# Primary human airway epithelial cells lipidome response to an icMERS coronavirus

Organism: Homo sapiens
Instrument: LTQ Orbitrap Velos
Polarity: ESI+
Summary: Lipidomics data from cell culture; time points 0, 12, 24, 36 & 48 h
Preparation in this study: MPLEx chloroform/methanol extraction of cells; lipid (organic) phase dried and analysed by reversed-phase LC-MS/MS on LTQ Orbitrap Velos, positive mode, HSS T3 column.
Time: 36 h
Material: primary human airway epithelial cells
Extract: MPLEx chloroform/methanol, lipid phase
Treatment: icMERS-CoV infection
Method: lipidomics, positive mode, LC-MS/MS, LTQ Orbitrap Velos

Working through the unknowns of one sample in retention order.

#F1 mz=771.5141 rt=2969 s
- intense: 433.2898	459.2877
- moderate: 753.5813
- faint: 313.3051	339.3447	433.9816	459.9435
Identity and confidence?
C40H77NaO10P+; most likely C40H77O10P as [M+Na]+. No structure assigned. This scan alone may not settle the call. (p = 0.72)

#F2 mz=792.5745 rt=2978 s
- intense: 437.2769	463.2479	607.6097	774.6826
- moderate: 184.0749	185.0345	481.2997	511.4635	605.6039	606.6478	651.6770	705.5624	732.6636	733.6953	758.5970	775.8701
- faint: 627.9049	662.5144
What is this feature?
Tentative composition C42H83NO10P+.

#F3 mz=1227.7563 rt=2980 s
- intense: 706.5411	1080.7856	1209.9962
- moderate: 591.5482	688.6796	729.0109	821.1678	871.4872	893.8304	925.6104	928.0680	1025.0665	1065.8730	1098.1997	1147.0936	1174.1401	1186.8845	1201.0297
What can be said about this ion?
Tentative composition C60H111N2O23+. This ion alone may not settle the call. Some main peaks are unassigned, so the spectrum may be mixed.

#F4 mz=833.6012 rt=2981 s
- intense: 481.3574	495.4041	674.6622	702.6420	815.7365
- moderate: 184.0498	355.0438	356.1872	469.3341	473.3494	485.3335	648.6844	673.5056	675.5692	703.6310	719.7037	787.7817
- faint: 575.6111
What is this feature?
Tentative composition C44H86N2O10P+. This ion alone may not settle the call. (p = 0.58).
Peaks: 356.1872 = C21H26NO4+ | 469.3341 = C26H48NO4P+• | 481.3574 = C27H50N2O3P+ | 495.4041 = C30H55O5+ | 575.6111 = C40H79O+

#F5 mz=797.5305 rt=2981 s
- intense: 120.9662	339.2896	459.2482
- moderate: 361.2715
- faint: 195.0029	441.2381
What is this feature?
Tentative composition C42H79NaO10P+.
Peaks: 195.0029 = C3H9NaO6P+ | 339.2896 = C21H39O3+ | 361.2715 = C21H38NaO3+

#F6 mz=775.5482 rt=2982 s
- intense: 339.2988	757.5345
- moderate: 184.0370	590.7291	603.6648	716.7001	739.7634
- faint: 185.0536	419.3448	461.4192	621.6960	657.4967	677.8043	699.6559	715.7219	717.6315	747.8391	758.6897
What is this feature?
Tentative composition C42H80O10P+. This scan alone may not settle the call. Some main peaks are unassigned, so the spectrum may be mixed.

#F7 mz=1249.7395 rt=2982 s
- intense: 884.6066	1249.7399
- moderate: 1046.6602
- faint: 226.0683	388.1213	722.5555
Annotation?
Tentatively CCCCCCCCCCCCCC=CC(O)C(COC1OC(CO)C(OC2OC(CO)C(OC3OC(CO)C(O)C(O)C3NC(C)=O)C(OC3OC(CO)C(O)C(O)C3O)C2O)C(O)C1O)NC(=O)CCCCCCCCCCCCCCC or a related isomer (C60H110N2O23, [M+Na]+). Class: Sphingolipids. (p = 0.52).
Peaks: 388.1213 = C14H23NNaO10+ | 1046.6602 = C52H97NNaO18+ | 1249.7399 = C60H110N2NaO23+ precursor

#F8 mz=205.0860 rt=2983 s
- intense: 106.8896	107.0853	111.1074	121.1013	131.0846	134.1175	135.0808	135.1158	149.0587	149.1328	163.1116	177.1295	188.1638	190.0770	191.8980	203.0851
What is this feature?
Tentative composition C12H13O3+. This scan alone may not settle the call.

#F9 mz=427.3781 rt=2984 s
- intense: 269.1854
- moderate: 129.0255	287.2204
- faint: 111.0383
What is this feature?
Ion formula C26H51O4+; adduct and structure open. This scan alone may not settle the call. Some main peaks are unassigned, so the spectrum may be mixed.

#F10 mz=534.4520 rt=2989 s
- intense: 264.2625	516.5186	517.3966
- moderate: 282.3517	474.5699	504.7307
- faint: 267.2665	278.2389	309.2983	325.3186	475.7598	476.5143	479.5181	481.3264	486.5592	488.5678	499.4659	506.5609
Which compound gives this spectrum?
Tentative composition C33H60NO4+. This scan alone may not settle the call.

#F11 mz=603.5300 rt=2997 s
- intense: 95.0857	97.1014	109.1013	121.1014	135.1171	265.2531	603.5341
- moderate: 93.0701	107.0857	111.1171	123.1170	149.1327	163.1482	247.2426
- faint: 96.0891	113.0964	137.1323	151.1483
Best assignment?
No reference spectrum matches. Formula: undetermined. Small ions: 163.1482 C12H19+, 151.1483 C11H19+, 149.1327 C11H17+, 137.1323 C10H17+, 135.1171 C10H15+, 123.1170 C9H15+, 121.1014 C9H13+, 113.0964 C7H13O+, 111.1171 C8H15+, 109.1013 C8H13+, 107.0857 C8H11+, 97.1014 C7H13+, 95.0857 C7H11+, 93.0701 C7H9+.

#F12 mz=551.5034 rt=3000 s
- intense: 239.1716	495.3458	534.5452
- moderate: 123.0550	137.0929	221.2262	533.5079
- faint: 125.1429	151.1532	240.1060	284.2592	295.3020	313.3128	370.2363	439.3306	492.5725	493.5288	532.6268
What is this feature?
Ion formula C35H67O4+; adduct and structure open. This scan alone may not settle the call.

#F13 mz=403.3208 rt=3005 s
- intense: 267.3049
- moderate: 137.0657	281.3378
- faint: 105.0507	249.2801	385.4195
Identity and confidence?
C26H43O3+; most likely C26H42O3 as [M+H]+. No structure assigned. This scan alone may not settle the call. (p = 0.81).
Ranked candidates for C26H42O3 [M+H]+: phenacyl octadecanoate, CCCCCCCCCCCCCCCCCC(=O)OCC(=O)c1ccccc1 0.35 | 2-(4-hydroxyphenyl)ethenyl octadecanoate, CCCCCCCCCCCCCCCCCC(=O)OC=Cc1ccc(O)cc1 0.04 | not listed 0.61
Peaks: 267.3049 = C19H39+

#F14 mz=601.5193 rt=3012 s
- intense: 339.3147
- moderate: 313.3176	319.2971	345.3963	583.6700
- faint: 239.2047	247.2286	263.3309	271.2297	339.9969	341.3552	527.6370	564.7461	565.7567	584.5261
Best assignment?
Tentative composition C39H69O4+. Some main peaks are unassigned, so the spectrum may be mixed.

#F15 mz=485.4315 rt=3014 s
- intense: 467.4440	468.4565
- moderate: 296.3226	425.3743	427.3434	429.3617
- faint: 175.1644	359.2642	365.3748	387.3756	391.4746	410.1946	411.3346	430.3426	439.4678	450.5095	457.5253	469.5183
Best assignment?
Tentative composition C28H57N2O4+. This scan alone may not settle the call.
